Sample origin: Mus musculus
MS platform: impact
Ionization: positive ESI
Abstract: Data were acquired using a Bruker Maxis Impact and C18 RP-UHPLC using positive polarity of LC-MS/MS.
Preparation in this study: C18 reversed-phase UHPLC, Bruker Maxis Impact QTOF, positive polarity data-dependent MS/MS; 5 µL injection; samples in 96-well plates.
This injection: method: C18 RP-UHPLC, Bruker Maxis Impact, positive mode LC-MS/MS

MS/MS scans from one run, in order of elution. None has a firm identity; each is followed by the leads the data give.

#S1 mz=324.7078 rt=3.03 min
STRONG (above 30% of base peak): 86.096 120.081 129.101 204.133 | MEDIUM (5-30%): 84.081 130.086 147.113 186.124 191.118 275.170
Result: By mass alone: 86.096 C5H12N+, 84.081 C5H10N+. Commonly read as 86.096 (leucine or isoleucine immonium), though other structures fit.

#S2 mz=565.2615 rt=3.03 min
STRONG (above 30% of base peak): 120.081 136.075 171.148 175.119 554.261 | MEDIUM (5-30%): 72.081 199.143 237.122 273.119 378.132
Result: By mass alone: 72.081 C4H10N+.

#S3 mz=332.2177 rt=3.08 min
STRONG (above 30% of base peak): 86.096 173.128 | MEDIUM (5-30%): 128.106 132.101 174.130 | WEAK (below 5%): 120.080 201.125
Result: Tentatively Ser-Ile-Leu, CCC(C)C(NC(=O)C(N)CO)C(=O)NC(CC(C)C)C(=O)O or a related isomer (C15H29N3O5, [M+H]+). Likely class: Carboxylic acids and derivatives.
Peak assignments: 173.128: C8H17N2O2+ | 132.101: C6H14NO2+ | 128.106: C7H14NO+ | 86.096: C5H12N+
Ranked candidates for C15H29N3O5 [M+H]+: Ser-Ile-Ile, CCC(C)C(NC(=O)C(NC(=O)C(N)CO)C(C)CC)C(=O)O 0.16 | Ser-Ile-Leu, CCC(C)C(NC(=O)C(N)CO)C(=O)NC(CC(C)C)C(=O)O 0.10 | Ser-Leu-Leu, CC(C)CC(NC(=O)C(CC(C)C)NC(=O)C(N)CO)C(=O)O 0.04 | Ser-Leu-Ile, CCC(C)C(NC(=O)C(CC(C)C)NC(=O)C(N)CO)C(=O)O 0.04 | something else 0.66

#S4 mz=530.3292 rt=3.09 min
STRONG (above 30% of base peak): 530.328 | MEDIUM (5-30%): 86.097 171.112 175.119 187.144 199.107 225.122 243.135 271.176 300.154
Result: Best ion formula, uncertain: C23H44N7O7+. This scan alone may not settle the call.
Peak assignments: 530.328: precursor | 300.154: C13H22N3O5+ | 271.176: C12H23N4O3+ | 243.135: C12H15N6+ | 199.107: C9H15N2O3+ | 187.144: C9H19N2O2+ | 175.119: C6H15N4O2+ | 171.112: C8H15N2O2+ | 86.097: C5H12N+

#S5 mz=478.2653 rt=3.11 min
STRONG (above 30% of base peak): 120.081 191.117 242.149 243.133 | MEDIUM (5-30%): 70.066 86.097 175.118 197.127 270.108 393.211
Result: Likely formula C23H35N5O6 ([M+H]+, ion C23H36N5O6+).
Peak assignments: 393.211: C19H29N4O5+ loss of C4H7NO | 270.108: C11H16N3O5+ | 243.133: C11H19N2O4+ | 242.149: C11H20N3O3+ | 197.127: C10H17N2O2+ | 191.117: C11H15N2O+ | 175.118: C6H15N4O2+ | 86.097: C5H12N+ | 70.066: C4H8N+
Ranked candidates for C23H35N5O6 [M+H]+: CC(C)CC(NC(=O)C(CCC(N)=O)NC(=O)C(C)NC(=O)C(N)Cc1ccccc1)C(=O)O (in silico) 0.13 | something else 0.87

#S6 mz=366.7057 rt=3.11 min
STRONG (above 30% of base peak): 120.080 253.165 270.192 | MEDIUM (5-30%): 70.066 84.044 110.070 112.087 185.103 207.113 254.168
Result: By mass alone: 112.087 C5H10N3+, 84.044 C4H6NO+.

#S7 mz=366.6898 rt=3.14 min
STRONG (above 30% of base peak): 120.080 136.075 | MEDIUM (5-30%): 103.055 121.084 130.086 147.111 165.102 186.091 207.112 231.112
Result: By mass alone: 165.102 C9H13N2O+, 130.086 C6H12NO2+.

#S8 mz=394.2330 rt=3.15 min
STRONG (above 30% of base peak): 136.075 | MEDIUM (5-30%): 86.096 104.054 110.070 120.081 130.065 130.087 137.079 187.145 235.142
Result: Tentatively Tyr-Leu-Val, CC(C)CC(NC(=O)C(N)Cc1ccc(O)cc1)C(=O)NC(C(=O)O)C(C)C or a related isomer (C20H31N3O5, [M+H]+).
Peak assignments: 136.075: C8H10NO+ | 130.065: C9H8N+ | 110.070: C5H8N3+ | 86.096: C5H12N+

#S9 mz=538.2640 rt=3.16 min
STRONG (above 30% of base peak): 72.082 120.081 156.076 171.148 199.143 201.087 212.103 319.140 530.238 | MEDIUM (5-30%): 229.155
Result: By mass alone: 156.076 C6H10N3O2+.

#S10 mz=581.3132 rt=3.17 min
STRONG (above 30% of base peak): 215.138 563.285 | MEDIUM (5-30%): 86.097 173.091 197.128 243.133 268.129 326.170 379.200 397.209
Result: By mass alone: 173.091 C7H13N2O3+.

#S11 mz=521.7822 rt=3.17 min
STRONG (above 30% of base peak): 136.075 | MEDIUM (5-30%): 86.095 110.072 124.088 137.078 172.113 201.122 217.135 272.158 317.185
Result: By mass alone: 136.075 C8H10NO+. Commonly read as 136.075 (tyrosine immonium), though other structures fit.

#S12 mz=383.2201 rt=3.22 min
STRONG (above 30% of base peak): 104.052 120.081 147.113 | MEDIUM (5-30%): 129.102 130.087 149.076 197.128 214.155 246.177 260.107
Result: By mass alone: 129.102 C6H13N2O+.

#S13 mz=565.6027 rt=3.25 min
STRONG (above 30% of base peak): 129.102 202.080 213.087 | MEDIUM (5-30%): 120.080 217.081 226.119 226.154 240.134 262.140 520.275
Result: No annotation.

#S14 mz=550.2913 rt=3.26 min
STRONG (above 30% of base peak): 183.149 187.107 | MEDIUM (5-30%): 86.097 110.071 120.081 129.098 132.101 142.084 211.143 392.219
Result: By mass alone: 110.071 C5H8N3+, 86.097 C5H12N+.

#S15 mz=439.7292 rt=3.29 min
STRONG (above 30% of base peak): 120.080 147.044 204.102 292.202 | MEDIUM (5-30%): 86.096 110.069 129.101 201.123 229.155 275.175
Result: By mass alone: 86.096 C5H12N+. Commonly read as 86.096 (leucine or isoleucine immonium), though other structures fit.

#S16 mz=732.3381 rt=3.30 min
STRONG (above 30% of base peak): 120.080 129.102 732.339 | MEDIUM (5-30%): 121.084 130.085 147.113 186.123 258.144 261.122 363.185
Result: By mass alone: 129.102 C6H13N2O+.

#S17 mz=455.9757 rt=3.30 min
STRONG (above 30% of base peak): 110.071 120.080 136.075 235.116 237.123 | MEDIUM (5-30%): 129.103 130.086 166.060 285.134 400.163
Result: By mass alone: 136.075 C8H10NO+, 130.086 C6H12NO2+, 110.071 C5H8N3+. Commonly read as 136.075 (tyrosine immonium), 110.071 (histidine immonium), though other structures fit.

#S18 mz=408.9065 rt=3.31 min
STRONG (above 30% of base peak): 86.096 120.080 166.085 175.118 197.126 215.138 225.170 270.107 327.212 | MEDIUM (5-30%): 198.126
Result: By mass alone: 86.096 C5H12N+. Commonly read as 86.096 (leucine or isoleucine immonium), though other structures fit.

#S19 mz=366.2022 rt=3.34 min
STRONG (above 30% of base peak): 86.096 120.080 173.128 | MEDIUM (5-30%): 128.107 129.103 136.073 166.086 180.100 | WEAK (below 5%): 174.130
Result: Tentatively Ser-Leu-Phe, CC(C)CC(NC(=O)C(N)CO)C(=O)NC(Cc1ccccc1)C(=O)O or a related isomer (C18H27N3O5, [M+H]+). Likely class: Polypeptides.
Peak assignments: 173.128: C8H17N2O2+ | 166.086: C9H12NO2+ | 128.107: C7H14NO+ | 86.096: C5H12N+
Ranked candidates for C18H27N3O5 [M+H]+: Ser-Leu-Phe, CC(C)CC(NC(=O)C(N)CO)C(=O)NC(Cc1ccccc1)C(=O)O 0.26 | Ser-Ile-Phe, CCC(C)C(NC(=O)C(N)CO)C(=O)NC(Cc1ccccc1)C(=O)O 0.07 | something else 0.67

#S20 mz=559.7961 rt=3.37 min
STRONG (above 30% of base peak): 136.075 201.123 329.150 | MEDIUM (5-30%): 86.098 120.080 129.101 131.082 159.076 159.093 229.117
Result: By mass alone: 159.076 C6H11N2O3+, 136.075 C8H10NO+. Commonly read as 136.075 (tyrosine immonium), though other structures fit.

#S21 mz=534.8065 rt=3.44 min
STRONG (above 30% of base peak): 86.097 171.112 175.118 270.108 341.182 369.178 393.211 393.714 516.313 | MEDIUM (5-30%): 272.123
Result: By mass alone: 171.112 C8H15N2O2+, 86.097 C5H12N+. Commonly read as 86.097 (leucine or isoleucine immonium), though other structures fit.

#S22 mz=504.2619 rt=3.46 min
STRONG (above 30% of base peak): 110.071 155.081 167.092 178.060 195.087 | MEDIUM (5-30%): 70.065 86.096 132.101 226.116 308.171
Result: By mass alone: 110.071 C5H8N3+, 86.096 C5H12N+, 70.065 C4H8N+. Commonly read as 110.071 (histidine immonium), 86.096 (leucine or isoleucine immonium), though other structures fit.

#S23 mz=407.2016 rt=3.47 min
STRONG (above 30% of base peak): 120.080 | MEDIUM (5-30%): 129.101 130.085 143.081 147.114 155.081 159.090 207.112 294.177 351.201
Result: By mass alone: 143.081 C6H11N2O2+. Ranked ion formulas (unconfirmed): C17H31N2O9+, score 0.14.

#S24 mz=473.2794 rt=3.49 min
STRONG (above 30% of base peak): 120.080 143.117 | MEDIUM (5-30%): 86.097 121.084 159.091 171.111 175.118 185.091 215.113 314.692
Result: Likely formula C22H40N4O5S ([M+H]+, ion C22H41N4O5S+). This scan alone may not settle the call.
Peak assignments: 215.113: C8H15N4O3+ | 185.091: C8H13N2O3+ | 175.118: C6H15N4O2+ | 159.091: C10H11N2+ | 143.117: C7H15N2O+ | 86.097: C5H12N+

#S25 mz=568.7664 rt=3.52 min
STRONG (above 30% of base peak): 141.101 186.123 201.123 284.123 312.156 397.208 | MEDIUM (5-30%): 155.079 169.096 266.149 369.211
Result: Not annotated.

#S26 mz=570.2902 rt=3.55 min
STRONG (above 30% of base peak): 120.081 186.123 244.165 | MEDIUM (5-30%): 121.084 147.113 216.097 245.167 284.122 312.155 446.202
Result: By mass alone: 147.113 C6H15N2O2+.

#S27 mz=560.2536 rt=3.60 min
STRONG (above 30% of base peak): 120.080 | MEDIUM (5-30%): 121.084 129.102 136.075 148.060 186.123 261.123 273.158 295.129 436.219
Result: By mass alone: 129.102 C6H13N2O+.

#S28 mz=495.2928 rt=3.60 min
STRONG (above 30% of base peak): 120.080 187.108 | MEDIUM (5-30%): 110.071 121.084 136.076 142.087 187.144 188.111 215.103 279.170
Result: By mass alone: 110.071 C5H8N3+.

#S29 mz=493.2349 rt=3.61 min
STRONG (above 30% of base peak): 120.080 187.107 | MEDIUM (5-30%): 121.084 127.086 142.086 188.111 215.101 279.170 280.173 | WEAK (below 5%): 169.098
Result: By mass alone: 142.086 C7H12NO2+, 127.086 C6H11N2O+.

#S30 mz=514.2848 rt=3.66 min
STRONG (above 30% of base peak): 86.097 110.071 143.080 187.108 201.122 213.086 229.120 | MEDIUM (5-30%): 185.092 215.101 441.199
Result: By mass alone: 110.071 C5H8N3+, 86.097 C5H12N+. Commonly read as 110.071 (histidine immonium), 86.097 (leucine or isoleucine immonium), though other structures fit.

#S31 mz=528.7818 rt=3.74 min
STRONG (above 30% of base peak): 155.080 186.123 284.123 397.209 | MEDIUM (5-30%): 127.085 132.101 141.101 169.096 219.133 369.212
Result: By mass alone: 132.101 C6H14NO2+.

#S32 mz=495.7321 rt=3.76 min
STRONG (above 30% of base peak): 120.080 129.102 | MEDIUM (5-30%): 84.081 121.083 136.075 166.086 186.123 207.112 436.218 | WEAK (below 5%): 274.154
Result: By mass alone: 129.102 C6H13N2O+, 84.081 C5H10N+.

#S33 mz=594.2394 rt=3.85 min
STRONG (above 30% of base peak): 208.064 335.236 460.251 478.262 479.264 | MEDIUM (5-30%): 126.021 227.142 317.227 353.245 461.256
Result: Likely formula C26H43NO10S2 ([M+H]+, ion C26H44NO10S2+). Likely class: Steroids and steroid derivatives.
Peak assignments: 353.245: C24H33O2+ | 335.236: C24H31O+ | 317.227: C21H33S+ | 227.142: C16H19O+ | 208.064: C7H14NO4S+ | 126.021: C2H8NO3S+
Ranked candidates for C26H43NO10S2 [M+H]+: CC(CCC(=O)NCCS(=O)(=O)O)C1CCC2C3C(=O)CC4CC(OS(=O)(=O)O)CCC4(C)C3CC(O)C12C (in silico) 0.04 | CC(CCC(=O)NCCS(=O)(=O)O)C1CCC2C3C(OS(=O)(=O)O)CC4CC(=O)CCC4(C)C3CC(O)C12C (in silico) 0.03 | CC(CCC(=O)NCCS(=O)(=O)O)C1CCC2C3C(O)CC4CC(=O)CCC4(C)C3CC(OS(=O)(=O)O)C12C (in silico) 0.03 | something else 0.90

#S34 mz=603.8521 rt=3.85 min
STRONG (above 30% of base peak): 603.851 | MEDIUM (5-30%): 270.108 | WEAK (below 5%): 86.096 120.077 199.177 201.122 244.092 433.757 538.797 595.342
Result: By mass alone: 86.096 C5H12N+. Commonly read as 86.096 (leucine or isoleucine immonium), though other structures fit.
